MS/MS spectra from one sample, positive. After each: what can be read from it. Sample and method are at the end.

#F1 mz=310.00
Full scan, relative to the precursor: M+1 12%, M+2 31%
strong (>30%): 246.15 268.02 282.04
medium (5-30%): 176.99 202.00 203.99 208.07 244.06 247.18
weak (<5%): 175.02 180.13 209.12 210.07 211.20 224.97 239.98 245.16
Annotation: Likely inorganic or metal-containing ion. A better scan would help confirm this. (p = 0.78). Eluted at 4.9 min. Collision energy 35.

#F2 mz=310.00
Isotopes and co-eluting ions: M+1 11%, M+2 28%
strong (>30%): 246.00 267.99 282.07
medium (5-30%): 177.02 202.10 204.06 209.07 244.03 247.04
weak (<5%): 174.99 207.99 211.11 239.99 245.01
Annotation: Likely inorganic or metal-containing ion. A better scan would help confirm this. (p = 0.78). Eluted at 4.9 min. Collision energy 35.

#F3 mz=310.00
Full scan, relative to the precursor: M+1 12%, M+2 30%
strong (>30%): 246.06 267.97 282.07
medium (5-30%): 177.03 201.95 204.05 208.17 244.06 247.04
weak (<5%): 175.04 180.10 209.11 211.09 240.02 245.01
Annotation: Likely inorganic or metal-containing ion. A better scan would help confirm this. (p = 0.78). Eluted at 4.9 min. Collision energy 35.

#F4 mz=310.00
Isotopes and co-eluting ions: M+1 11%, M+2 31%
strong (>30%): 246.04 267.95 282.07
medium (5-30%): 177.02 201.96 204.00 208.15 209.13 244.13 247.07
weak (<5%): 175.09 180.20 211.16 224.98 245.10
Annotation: Likely inorganic or metal-containing ion. A better scan would help confirm this. (p = 0.78). Eluted at 5.0 min. Collision energy 35.

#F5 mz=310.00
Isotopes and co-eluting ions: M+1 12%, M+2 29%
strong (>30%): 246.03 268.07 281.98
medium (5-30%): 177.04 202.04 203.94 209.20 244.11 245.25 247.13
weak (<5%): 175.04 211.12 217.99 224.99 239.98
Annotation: Likely inorganic or metal-containing ion. A better scan would help confirm this. (p = 0.78). Eluted at 5.0 min. Collision energy 35.

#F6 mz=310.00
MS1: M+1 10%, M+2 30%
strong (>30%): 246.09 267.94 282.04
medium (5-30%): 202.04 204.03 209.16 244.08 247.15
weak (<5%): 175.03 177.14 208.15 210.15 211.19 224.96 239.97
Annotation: Likely inorganic or metal-containing ion. A better scan would help confirm this. (p = 0.78). Eluted at 5.0 min. Collision energy 35.

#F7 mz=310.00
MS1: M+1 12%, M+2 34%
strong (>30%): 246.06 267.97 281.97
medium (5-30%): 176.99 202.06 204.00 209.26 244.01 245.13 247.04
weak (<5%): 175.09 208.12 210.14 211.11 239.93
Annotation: Likely inorganic or metal-containing ion. A better scan would help confirm this. (p = 0.78). Eluted at 5.1 min. Collision energy 35.

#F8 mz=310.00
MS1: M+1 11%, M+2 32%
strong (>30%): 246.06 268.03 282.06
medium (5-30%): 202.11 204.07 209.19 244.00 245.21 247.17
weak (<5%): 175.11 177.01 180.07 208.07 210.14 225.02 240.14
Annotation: Likely inorganic or metal-containing ion. A better scan would help confirm this. (p = 0.78). Eluted at 5.1 min. Collision energy 35.

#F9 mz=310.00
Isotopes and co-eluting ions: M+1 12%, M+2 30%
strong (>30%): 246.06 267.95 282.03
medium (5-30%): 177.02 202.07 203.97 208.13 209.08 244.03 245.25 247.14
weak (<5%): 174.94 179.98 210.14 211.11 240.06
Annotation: Likely inorganic or metal-containing ion. A better scan would help confirm this. (p = 0.78). Eluted at 5.1 min. Collision energy 35.

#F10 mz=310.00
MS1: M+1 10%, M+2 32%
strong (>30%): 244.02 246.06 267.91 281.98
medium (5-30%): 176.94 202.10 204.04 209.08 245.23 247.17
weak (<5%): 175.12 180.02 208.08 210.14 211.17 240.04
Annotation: Likely inorganic or metal-containing ion. A better scan would help confirm this. (p = 0.78). Eluted at 5.2 min. Collision energy 35.

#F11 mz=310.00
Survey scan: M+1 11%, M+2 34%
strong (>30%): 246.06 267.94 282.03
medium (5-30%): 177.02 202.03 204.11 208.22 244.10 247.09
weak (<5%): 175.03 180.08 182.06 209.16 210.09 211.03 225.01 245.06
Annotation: Likely inorganic or metal-containing ion. A better scan would help confirm this. (p = 0.78). Eluted at 5.2 min. Collision energy 35.

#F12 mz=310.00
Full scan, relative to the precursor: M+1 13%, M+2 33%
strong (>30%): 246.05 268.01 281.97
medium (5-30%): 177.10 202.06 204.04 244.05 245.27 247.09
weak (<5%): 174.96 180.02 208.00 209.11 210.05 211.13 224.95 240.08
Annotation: Likely inorganic or metal-containing ion. A better scan would help confirm this. (p = 0.78). Eluted at 5.2 min. Collision energy 35.

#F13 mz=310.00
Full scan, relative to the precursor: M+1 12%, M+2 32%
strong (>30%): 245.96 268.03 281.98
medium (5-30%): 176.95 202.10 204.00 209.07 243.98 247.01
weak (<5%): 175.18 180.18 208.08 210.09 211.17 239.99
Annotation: Likely inorganic or metal-containing ion. A better scan would help confirm this. (p = 0.78). Eluted at 5.3 min. Collision energy 35.

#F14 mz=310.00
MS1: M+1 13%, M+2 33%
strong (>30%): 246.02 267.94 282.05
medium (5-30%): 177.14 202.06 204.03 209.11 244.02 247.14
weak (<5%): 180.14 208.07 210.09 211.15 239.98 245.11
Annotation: Likely inorganic or metal-containing ion. A better scan would help confirm this. (p = 0.78). Eluted at 5.3 min. Collision energy 35.

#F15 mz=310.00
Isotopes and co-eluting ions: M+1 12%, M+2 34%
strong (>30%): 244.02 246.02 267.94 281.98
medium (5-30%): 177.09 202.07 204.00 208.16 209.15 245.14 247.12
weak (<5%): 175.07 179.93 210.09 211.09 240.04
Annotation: Likely inorganic or metal-containing ion. A better scan would help confirm this. (p = 0.78). Eluted at 5.3 min. Collision energy 35.

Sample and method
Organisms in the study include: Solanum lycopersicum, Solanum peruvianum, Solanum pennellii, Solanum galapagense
MS platform: LTQ-FT (Thermo Fisher Scientific)
Sample metadata: tissue: fruit; cultivar: LA1408; organism: Solanum galapagense
Title: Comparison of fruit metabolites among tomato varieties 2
